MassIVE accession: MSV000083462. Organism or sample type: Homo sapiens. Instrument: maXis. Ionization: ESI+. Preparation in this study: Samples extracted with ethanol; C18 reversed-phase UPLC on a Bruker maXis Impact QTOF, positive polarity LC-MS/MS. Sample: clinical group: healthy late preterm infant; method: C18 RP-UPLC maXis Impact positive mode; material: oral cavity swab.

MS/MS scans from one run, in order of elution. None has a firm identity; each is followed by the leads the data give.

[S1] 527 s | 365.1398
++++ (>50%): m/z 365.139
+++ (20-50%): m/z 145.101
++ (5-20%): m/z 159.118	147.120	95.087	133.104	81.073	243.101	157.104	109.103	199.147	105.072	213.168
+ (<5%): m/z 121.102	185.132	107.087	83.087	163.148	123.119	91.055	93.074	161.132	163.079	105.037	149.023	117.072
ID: Tentative composition C22H21O5+.
Assigned peaks: 83.087 = C6H11+; 91.055 = C7H7+; 95.087 = C7H11+; 107.087 = C8H11+; 109.103 = C8H13+; 117.072 = C9H9+; 121.102 = C9H13+; 145.101 = C11H13+; 149.023 = C8H5O3+; 159.118 = C12H15+; 185.132 = C14H17+; 243.101 = C15H15O3+; 365.139 = C22H21O5+ (precursor)

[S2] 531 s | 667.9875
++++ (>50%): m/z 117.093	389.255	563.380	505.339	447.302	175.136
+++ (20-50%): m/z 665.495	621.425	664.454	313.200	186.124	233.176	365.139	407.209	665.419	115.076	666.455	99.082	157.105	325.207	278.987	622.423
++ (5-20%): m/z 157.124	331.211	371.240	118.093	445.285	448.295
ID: Low-mass fragments fit 157.124 C9H17O2+, 117.093 C6H13O2+.

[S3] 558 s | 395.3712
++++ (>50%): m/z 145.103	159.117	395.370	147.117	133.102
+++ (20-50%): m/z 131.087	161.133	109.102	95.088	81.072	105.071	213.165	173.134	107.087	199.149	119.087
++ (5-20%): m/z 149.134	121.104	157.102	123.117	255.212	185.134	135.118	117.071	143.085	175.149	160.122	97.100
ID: Ion C29H47+, likely [M+H-2H2O]+ of C29H50O2; structure open.
Assigned peaks: 81.072 = C6H9+; 97.100 = C7H13+; 105.071 = C8H9+; 107.087 = C8H11+; 109.102 = C8H13+; 117.071 = C9H9+; 119.087 = C9H11+; 123.117 = C9H15+; 131.087 = C10H11+; 133.102 = C10H13+; 135.118 = C10H15+; 143.085 = C11H11+; 145.103 = C11H13+; 147.117 = C11H15+; 149.134 = C11H17+; 157.102 = C12H13+; 159.117 = C12H15+; 161.133 = C12H17+; 173.134 = C13H17+; 175.149 = C13H19+; 185.134 = C14H17+; 199.149 = C15H19+; 213.165 = C16H21+; 255.212 = C19H27+; 395.370 = C29H47+ (precursor)

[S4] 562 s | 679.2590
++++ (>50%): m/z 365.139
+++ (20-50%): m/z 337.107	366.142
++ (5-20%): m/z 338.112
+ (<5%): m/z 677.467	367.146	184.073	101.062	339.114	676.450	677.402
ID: Formula candidates: C33H43O15+ (85% of fragment height); C31H44NaO15+ (85% of fragment height).

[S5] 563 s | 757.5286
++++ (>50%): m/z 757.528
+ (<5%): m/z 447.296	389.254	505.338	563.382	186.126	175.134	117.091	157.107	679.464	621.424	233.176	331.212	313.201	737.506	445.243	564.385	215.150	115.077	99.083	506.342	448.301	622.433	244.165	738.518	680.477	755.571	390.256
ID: Tentative composition C42H75N2NaO6P+. This ion alone may not settle the call.
Assigned peaks: 115.077 = C6H11O2+; 117.091 = C6H13O2+; 186.126 = C11H17NNa+; 215.150 = C12H20N2Na+; 244.165 = C14H23NNaO+; 757.528 = C42H75N2NaO6P+ (precursor)

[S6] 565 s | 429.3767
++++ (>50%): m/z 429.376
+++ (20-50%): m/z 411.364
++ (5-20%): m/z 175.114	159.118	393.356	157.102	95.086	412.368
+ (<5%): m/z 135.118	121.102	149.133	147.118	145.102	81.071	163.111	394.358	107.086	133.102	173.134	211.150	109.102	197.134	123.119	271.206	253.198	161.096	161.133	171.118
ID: [M+H]+ of C29H48O2; a weak lead is CCC(CCC(C)C1CCC2C3C(=O)C=C4CC(O)CCC4(C)C3CCC12C)C(C)C or something close to it.
Candidates for C29H48O2 [M+H]+, with the chance of each: 35% CCC(CCC(C)C1CCC2C3C(=O)C=C4CC(O)CCC4(C)C3CCC12C)C(C)C; 7% CCC(CCC(C)C1CCC2C3C(C=O)=C4CC(O)CCC4(C)C3CCC12C)C(C)C; 5% Stigmastane-3,6-dione, CCC(CCC(C)C1CCC2C3CC(=O)C4CC(=O)CCC4(C)C3CCC12C)C(C)C; 53% not listed
Assigned peaks: 81.071 = C6H9+; 95.086 = C7H11+; 107.086 = C8H11+; 109.102 = C8H13+; 121.102 = C9H13+; 133.102 = C10H13+; 135.118 = C10H15+; 145.102 = C11H13+; 147.118 = C11H15+; 149.133 = C11H17+; 157.102 = C12H13+; 159.118 = C12H15+; 161.096 = C11H13O+; 161.133 = C12H17+; 163.111 = C11H15O+; 171.118 = C13H15+; 173.134 = C13H17+; 175.114 = C12H15O+; 197.134 = C15H17+; 211.150 = C16H19+; 271.206 = C19H27O+; 393.356 = C29H45+; 411.364 = C29H47O+; 429.376 = C29H49O2+ (precursor)

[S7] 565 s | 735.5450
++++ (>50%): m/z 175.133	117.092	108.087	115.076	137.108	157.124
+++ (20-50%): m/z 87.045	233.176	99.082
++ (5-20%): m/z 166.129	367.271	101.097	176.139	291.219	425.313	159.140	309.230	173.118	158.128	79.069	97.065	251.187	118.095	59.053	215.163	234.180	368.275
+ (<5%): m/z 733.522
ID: Tentative composition C42H76N2O6P+. A better scan would help confirm this.
Assigned peaks: 87.045 = C4H7O2+; 97.065 = C6H9O+; 99.082 = C6H11O+; 101.097 = C6H13O+; 115.076 = C6H11O2+; 117.092 = C6H13O2+; 157.124 = C9H17O2+; 159.140 = C9H19O2+; 173.118 = C9H17O3+; 175.133 = C9H19O3+; 215.163 = C12H23O3+

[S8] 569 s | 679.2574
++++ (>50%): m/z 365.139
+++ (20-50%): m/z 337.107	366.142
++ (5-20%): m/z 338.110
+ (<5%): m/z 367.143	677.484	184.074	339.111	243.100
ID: Formula candidates: C33H43O15+ (95% of fragment height); C31H44NaO15+ (95% of fragment height); C28H43N2O17+ (95% of fragment height).

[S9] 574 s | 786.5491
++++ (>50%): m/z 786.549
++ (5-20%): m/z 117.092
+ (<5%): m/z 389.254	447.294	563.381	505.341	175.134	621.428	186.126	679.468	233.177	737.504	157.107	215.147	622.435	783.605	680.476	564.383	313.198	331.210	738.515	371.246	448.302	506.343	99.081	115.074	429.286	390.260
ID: Tentatively the lipid PC O-36:6 (C44H78NO7P, [M+Na]+). This ion alone may not settle the call.
Assigned peaks: 99.081 = C6H11O+; 115.074 = C6H11O2+; 117.092 = C6H13O2+; 175.134 = C9H19O3+; 233.177 = C12H25O4+; 622.435 = C37H62NNaO3P+; 738.515 = C43H74NNaO5P+; 786.549 = C44H78NNaO7P+ (precursor)

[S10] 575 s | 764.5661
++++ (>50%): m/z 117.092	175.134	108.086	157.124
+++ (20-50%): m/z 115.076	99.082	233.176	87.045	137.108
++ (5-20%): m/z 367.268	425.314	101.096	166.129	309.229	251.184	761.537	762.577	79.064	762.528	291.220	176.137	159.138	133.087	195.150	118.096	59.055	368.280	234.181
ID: Tentative composition C44H79NO7P+. A better scan would help confirm this.
Assigned peaks: 87.045 = C4H7O2+; 99.082 = C6H11O+; 101.096 = C6H13O+; 115.076 = C6H11O2+; 117.092 = C6H13O2+; 157.124 = C9H17O2+; 159.138 = C9H19O2+; 175.134 = C9H19O3+; 233.176 = C12H25O4+; 368.280 = C21H38NO4+

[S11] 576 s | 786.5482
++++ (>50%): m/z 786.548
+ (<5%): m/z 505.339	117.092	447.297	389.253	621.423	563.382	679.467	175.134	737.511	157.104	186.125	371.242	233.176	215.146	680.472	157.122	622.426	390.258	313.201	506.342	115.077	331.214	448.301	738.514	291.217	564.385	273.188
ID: Tentative composition C44H78NNaO7P+. This ion alone may not settle the call.
Assigned peaks: 115.077 = C6H11O2+; 117.092 = C6H13O2+; 157.122 = C9H17O2+; 175.134 = C9H19O3+; 186.125 = C11H17NNa+; 233.176 = C12H25O4+; 273.188 = C18H25O2+; 786.548 = C44H78NNaO7P+ (precursor)

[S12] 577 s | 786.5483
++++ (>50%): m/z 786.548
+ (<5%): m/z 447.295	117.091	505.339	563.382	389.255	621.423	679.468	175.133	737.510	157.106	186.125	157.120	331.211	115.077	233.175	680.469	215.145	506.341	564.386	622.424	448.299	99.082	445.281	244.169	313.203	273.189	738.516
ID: Tentative composition C44H78NNaO7P+. This ion alone may not settle the call.
Assigned peaks: 99.082 = C6H11O+; 115.077 = C6H11O2+; 117.091 = C6H13O2+; 175.133 = C9H19O3+; 186.125 = C11H17NNa+; 215.145 = C15H19O+; 233.175 = C12H25O4+; 786.548 = C44H78NNaO7P+ (precursor)

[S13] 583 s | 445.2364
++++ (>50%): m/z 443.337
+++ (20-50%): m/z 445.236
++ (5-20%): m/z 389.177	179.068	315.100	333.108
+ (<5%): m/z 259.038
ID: Tentative composition C20H39NaO7P+. A better scan would help confirm this. Some main peaks are unassigned, so the spectrum may be mixed.

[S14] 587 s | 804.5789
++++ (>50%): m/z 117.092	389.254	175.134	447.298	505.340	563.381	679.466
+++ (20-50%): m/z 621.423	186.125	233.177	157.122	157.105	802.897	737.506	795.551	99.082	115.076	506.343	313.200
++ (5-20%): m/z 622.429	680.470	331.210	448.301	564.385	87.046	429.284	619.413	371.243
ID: Low-mass fragments fit 87.046 C4H7O2+.

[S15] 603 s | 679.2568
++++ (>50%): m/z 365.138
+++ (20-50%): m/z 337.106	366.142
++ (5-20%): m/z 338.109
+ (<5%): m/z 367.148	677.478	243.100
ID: Formula candidates: C33H43O15+ (95% of fragment height).

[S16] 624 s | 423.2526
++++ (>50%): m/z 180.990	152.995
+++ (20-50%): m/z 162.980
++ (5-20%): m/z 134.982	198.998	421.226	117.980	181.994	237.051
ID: Ion C20H40O7P+, likely [M+H]+ of C20H39O7P; structure open. A better scan would help confirm this.
Candidates for C20H39O7P [M+H]+, with the chance of each: 30% dibutyl 2-dibutoxyphosphorylbutanedioate, CCCCOC(=O)CC(C(=O)OCCCC)P(=O)(OCCCC)OCCCC; 11% (1,4-dioctoxy-1,4-dioxobutan-2-yl)phosphonic acid, CCCCCCCCOC(=O)CC(C(=O)OCCCCCCCC)P(=O)(O)O; 59% not listed
Assigned peaks: 152.995 = C3H6O5P+; 162.980 = C4H4O5P+; 180.990 = C4H6O6P+; 237.051 = C8H14O6P+

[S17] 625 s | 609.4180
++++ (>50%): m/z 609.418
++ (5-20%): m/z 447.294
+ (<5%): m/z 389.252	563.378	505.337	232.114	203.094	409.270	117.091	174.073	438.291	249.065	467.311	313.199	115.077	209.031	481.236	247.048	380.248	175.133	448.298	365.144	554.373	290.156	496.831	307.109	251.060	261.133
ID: Losses from the precursor: C2H6O to 563.378. Low-mass fragments fit 115.077 C6H11O2+.

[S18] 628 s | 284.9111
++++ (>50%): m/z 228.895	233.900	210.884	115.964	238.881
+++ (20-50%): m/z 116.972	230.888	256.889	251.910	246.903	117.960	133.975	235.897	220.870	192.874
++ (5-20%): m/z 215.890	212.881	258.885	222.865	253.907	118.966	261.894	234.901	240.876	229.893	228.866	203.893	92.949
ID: Reads as inorganic or metal-containing ion.

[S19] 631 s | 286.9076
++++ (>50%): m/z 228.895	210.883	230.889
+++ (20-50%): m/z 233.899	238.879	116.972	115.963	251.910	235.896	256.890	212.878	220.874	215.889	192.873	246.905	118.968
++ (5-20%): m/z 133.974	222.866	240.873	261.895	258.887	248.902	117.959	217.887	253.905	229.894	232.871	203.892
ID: Reads as inorganic or metal-containing ion.
